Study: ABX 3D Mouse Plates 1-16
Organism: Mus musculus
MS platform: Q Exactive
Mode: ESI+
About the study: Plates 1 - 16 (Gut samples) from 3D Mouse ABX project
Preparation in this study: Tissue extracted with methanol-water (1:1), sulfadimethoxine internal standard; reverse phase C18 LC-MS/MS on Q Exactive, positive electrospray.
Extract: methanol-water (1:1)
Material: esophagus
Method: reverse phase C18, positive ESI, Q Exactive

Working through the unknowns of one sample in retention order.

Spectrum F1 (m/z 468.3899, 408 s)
**MAJOR, > 30 %** 89.0599,133.0862,283.1751 [C12H27O7+]
**MODERATE, 5–30 %** 177.1125
Which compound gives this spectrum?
C24H54NO7+; most likely C24H50O7 as [M+NH4]+. No structure assigned. Class: Organooxygen compounds. Estimated probability 0.90.
Chance of each structure for C24H50O7 [M+NH4]+: Hexaethylene glycol monododecyl ether, CCCCCCCCCCCCOCCOCCOCCOCCOCCOCCO: 15% | CCCCCCCCCCC(C)OCCOCCOCCOCCOCCOCCO (in silico): 5% | CCCCCCCC(CCCC)OCCOCCOCCOCCOCCOCCO: 4% | none of these: 76%

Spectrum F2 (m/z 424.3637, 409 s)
**MAJOR, > 30 %** 89.0599,133.0862,239.1492 [C10H23O6+]
**MODERATE, 5–30 %** 177.1122
**MINOR, ≤ 5 %** 107.0702
Which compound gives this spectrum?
Likely Laureth-5, CCCCCCCCCCCCOCCOCCOCCOCCOCCO or a close isomer (C22H46O6, [M+NH4]+). Class: Organooxygen compounds. Estimated probability 0.78.
Chance of each structure for C22H46O6 [M+NH4]+: Laureth-5, CCCCCCCCCCCCOCCOCCOCCOCCOCCO: 49% | CCCCCCCCCCC(C)OCCOCCOCCOCCOCCO: 17% | CCCCCCCCCC(CC)OCCOCCOCCOCCOCCO: 9% | CCCCCCCC(CCCC)OCCOCCOCCOCCOCCO: 4% | none of these: 21%

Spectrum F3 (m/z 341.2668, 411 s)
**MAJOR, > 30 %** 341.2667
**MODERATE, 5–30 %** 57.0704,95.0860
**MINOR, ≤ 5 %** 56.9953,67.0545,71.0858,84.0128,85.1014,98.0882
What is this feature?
By mass alone: 95.0860 C7H11+, 85.1014 C6H13+, 71.0858 C5H11+, 67.0545 C5H7+, 57.0704 C4H9+.
